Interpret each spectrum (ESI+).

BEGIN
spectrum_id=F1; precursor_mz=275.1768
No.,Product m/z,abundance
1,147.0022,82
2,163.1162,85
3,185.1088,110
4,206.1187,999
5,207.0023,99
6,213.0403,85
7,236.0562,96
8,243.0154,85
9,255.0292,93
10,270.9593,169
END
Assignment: Formula candidates: C16H23N2O2+ (29% of fragment height). RT 0.8 min.

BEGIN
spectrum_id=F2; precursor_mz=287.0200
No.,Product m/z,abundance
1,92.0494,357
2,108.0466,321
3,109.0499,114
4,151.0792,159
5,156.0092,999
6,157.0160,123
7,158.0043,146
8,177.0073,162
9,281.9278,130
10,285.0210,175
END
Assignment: Not annotated. RT 2.6 min.

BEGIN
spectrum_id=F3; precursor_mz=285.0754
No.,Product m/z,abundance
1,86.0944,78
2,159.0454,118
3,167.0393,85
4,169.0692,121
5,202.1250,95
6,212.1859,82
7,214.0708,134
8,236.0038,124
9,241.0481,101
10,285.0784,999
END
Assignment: Ion formula probably C16H13O5+. RT 4.6 min.

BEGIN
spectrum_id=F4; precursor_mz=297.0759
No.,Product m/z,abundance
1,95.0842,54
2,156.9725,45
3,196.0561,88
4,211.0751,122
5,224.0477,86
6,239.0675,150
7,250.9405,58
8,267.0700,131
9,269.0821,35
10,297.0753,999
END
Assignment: C17H13O5+; most likely C17H12O5 as [M+H]+. No structure assigned. RT 4.8 min.

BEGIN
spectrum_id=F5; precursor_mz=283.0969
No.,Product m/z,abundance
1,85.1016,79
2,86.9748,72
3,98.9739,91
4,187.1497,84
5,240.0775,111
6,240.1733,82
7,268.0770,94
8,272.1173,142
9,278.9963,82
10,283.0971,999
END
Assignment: Ion formula probably C17H15O4+. RT 4.9 min.

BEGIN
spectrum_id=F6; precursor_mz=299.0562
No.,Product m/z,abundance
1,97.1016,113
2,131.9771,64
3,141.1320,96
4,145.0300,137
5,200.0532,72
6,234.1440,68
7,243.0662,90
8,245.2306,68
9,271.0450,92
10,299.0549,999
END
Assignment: By mass alone: 97.1016 C7H13+. RT 4.9 min.

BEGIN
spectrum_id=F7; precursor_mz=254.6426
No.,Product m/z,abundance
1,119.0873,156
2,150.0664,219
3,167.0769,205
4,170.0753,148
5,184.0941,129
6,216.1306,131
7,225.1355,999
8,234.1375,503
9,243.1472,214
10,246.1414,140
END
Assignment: Unassigned. RT 5.2 min.

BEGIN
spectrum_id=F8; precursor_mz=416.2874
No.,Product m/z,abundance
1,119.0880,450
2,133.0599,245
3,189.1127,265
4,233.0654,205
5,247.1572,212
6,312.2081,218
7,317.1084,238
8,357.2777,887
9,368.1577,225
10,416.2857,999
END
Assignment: No confident match or formula. RT 5.3 min.

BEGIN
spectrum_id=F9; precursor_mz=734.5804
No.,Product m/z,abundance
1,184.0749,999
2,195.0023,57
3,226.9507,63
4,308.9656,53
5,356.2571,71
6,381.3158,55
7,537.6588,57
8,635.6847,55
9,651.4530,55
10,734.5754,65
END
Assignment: Tentatively the lipid SM 34:2;O3 (C39H77N2O7P, [M+NH4]+). RT 6.9 min.

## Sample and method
Organism: Homo sapiens
Mass spectrometer: impact
Method: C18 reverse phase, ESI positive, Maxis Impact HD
Material: feces
Clinical group: healthy
Time: day 24
Extract: ethanol-water (9:1)
Project: Malawi Legume Study
Repository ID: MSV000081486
